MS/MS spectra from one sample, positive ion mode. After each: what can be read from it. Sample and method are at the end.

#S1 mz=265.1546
71.0498 (4) <C4H7O+>;
73.0655 (3);
79.0548 (14) <C6H7+>;
93.0452 (3);
95.0609 (5) <C5H7N2+>;
97.0652 (19) <C6H9O+>;
120.0447 (36) <C7H6NO+>;
120.0810 (19) <C8H10N+>;
121.0399 (27) <C6H5N2O+>;
121.0843 (6);
129.0912 (10) <C7H13O2+>;
139.0502 (100) <C6H7N2O2+>;
249.1240 (3)
Annotation?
Ion C14H21N2O3+, likely [M+H]+ of C14H20N2O3; structure open. Confidence 0.79. It comes off at 7.6 min.
Possible structures for C14H20N2O3 [M+H]+ (probability): 2-(octanoylamino)pyridine-3-carboxylic acid, CCCCCCCC(=O)Nc1ncccc1C(=O)O, p=14%; not listed, p=86%

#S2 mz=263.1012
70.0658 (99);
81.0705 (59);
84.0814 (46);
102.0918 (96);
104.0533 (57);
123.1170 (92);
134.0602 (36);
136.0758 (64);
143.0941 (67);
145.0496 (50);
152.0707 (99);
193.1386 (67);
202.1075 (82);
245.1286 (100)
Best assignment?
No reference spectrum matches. Formula: undetermined. By mass alone: 152.0707 C8H10NO2+, 136.0758 C8H10NO+, 102.0918 C5H12NO+, 84.0814 C5H10N+, 81.0705 C6H9+, 70.0658 C4H8N+. Possible markers: 136.0758 (tyrosine immonium), 84.0814 (lysine or pipecolate immonium), 70.0658 (proline immonium). It comes off at 7.6 min.

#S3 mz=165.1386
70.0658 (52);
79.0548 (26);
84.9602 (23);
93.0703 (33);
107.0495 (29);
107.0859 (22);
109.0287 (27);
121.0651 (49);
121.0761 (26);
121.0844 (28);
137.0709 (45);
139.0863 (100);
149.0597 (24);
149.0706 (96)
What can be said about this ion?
Tentative composition C10H17N2+. A better scan would help confirm this. Much of the strong signal is not assigned to this ion. It comes off at 7.6 min.

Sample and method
Species named by the depositors: Streptomyces
MS platform: Q Exactive
Run details: medium: MYM; extract: methanol; genotype: wild type
Data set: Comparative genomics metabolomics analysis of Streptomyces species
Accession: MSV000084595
